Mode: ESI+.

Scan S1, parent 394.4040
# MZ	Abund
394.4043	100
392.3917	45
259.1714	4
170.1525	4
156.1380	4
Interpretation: The ion is C26H52NO+. A better scan would help confirm this. Eluted at 421 s.

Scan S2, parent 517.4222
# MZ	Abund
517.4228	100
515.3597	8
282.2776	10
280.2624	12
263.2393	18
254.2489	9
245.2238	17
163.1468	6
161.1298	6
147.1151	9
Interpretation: The ion is C31H58NaO4+. Another ion of the same compound would help confirm this. Eluted at 418 s.

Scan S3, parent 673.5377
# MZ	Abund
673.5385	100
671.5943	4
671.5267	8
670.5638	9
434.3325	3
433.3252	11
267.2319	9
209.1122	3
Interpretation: Best ion formula, uncertain: C40H74NaO6+. A better scan would help confirm this. Eluted at 474 s.

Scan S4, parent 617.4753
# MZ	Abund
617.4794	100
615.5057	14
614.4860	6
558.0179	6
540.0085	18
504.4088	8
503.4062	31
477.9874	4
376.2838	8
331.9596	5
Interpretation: Formula: undetermined. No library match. Eluted at 430 s.

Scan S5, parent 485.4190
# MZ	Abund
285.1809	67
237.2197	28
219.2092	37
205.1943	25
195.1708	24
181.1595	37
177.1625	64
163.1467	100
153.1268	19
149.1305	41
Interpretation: Best ion formula, uncertain: C29H57O5+. A better scan would help confirm this. Eluted at 383 s.

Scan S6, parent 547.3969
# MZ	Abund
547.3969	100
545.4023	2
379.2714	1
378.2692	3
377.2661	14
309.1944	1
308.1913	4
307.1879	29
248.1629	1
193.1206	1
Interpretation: Best ion formula, uncertain: C31H56NaO6+. Eluted at 404 s.

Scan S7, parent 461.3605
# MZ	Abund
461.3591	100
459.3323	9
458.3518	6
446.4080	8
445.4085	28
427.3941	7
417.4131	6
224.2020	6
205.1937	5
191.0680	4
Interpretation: The ion is C27H50NaO4+. Another ion of the same compound would help confirm this. Eluted at 383 s.

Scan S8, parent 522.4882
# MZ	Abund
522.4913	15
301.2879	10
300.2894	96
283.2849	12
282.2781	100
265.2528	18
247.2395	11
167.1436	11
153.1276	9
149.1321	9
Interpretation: Tentatively the lipid Cer 33:2;O2 (C33H63NO3, [M+H]+). A better scan would help confirm this. Eluted at 441 s.

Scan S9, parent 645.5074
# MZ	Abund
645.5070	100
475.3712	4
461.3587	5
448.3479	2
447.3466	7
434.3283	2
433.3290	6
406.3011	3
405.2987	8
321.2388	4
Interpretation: Best ion formula, uncertain: C38H70NaO6+. A better scan would help confirm this. Eluted at 473 s.

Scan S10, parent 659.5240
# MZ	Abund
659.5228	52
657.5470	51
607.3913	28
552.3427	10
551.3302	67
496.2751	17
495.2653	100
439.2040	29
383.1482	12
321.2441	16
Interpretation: Best ion formula, uncertain: C39H72NaO6+. A better scan would help confirm this. Much of the strong signal is not assigned to this ion. Eluted at 468 s.

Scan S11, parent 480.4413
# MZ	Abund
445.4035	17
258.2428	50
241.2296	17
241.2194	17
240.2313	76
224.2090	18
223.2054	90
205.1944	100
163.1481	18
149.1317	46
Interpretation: Losses from the precursor: H2O + NH3 to 445.4035. Best ion formula, uncertain: C30H58NO3+. Eluted at 391 s.

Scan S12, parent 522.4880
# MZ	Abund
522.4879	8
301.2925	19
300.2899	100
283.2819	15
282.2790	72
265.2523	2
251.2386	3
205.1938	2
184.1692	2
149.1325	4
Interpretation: Best ion formula, uncertain: C33H64NO3+. A better scan would help confirm this. Eluted at 450 s.

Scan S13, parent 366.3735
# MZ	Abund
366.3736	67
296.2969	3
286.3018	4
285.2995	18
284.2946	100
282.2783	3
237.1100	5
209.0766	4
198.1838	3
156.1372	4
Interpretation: Tentatively N-cyclohexyloctadecanamide, CCCCCCCCCCCCCCCCCC(=O)NC1CCCCC1 or a related isomer (C24H47NO, [M+H]+). Eluted at 374 s.
Possible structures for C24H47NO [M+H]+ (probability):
N-cyclohexyloctadecanamide, CCCCCCCCCCCCCCCCCC(=O)NC1CCCCC1, p=63%
not listed, p=37%

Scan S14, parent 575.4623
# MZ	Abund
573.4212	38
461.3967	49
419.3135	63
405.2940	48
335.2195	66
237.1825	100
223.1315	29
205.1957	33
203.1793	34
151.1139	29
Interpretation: Formula: undetermined. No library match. Eluted at 402 s.

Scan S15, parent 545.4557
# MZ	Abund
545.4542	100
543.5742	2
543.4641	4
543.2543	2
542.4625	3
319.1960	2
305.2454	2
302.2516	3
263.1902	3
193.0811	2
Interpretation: Best ion formula, uncertain: C33H62NaO4+. Another ion of the same compound would help confirm this. Eluted at 447 s.

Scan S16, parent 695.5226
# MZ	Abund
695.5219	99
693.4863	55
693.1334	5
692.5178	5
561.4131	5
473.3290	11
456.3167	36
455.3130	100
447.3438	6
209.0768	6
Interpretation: The ion is C42H72NaO6+. Another ion of the same compound would help confirm this. Eluted at 408 s.

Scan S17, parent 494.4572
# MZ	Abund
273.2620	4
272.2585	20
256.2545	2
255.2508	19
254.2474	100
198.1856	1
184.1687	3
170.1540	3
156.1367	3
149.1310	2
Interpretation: Best ion formula, uncertain: C31H60NO3+. Eluted at 401 s.

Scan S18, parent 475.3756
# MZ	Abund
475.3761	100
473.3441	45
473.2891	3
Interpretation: The ion is C28H52NaO4+. A better scan would help confirm this. Eluted at 395 s.

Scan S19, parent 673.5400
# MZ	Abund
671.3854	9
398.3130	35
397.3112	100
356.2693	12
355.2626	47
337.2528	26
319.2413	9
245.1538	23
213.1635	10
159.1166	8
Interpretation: The ion is C42H73O6+. Eluted at 407 s.

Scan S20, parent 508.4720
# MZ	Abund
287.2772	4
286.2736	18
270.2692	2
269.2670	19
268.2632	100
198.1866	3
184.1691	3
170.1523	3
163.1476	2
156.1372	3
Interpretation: Best ion formula, uncertain: C32H62NO3+. A better scan would help confirm this. Eluted at 415 s.

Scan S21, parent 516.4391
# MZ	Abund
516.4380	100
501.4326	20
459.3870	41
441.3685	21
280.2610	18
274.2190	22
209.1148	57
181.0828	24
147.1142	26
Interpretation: Best ion formula, uncertain: C31H59NNaO3+. Another ion of the same compound would help confirm this. Eluted at 402 s.

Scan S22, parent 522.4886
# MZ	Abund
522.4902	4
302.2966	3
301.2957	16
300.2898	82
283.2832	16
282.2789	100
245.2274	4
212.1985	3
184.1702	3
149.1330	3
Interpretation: Best ion formula, uncertain: C33H64NO3+. A better scan would help confirm this. Eluted at 453 s.

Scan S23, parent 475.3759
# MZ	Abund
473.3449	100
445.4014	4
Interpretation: The ion is C28H52NaO4+. Another ion of the same compound would help confirm this. Much of the strong signal is not assigned to this ion. Eluted at 431 s.

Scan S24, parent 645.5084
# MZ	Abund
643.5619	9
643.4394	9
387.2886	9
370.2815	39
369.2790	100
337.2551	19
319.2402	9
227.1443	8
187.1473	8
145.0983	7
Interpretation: C40H69O6+; most likely C40H68O6 as [M+H]+. No structure assigned. Eluted at 385 s.

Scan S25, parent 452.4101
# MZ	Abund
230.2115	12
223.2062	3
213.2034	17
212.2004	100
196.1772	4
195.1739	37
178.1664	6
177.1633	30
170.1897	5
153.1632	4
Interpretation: Tentatively the lipid FA 23:1 amide of valine (C28H53NO3, [M+H]+). Eluted at 377 s.

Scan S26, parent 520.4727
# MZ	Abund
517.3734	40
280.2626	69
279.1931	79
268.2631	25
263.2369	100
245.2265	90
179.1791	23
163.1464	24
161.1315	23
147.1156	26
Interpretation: Low-mass fragments fit 161.1315 C12H17+. Formula: undetermined. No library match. Eluted at 412 s.

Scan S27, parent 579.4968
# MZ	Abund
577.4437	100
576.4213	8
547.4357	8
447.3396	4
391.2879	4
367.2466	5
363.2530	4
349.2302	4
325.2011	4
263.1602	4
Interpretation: The ion is C36H67O5+. A better scan would help confirm this. Much of the strong signal is not assigned to this ion. Eluted at 384 s.

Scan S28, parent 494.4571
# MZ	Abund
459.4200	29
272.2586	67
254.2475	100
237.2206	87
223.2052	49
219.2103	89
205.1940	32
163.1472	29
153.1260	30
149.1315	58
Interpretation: Best ion formula, uncertain: C31H60NO3+. Eluted at 406 s.

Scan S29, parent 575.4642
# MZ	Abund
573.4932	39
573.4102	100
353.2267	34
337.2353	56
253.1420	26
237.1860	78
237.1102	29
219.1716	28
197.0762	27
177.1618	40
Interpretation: Best ion formula, uncertain: C34H64NaO5+. Another ion of the same compound would help confirm this. Eluted at 375 s.

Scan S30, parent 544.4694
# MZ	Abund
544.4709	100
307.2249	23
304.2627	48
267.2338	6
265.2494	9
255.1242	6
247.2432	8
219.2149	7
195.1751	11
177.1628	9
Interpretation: Best ion formula, uncertain: C33H63NNaO3+. Another ion of the same compound would help confirm this. Eluted at 439 s.

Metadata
Instrument: maXis
Sample: method: LC-MS/MS, maXis Q-ToF, positive mode; material: synthetic acyl ester mixture with fatty acid C15:1; run type: standard
Study: Synthetic mixtures of acyl esters
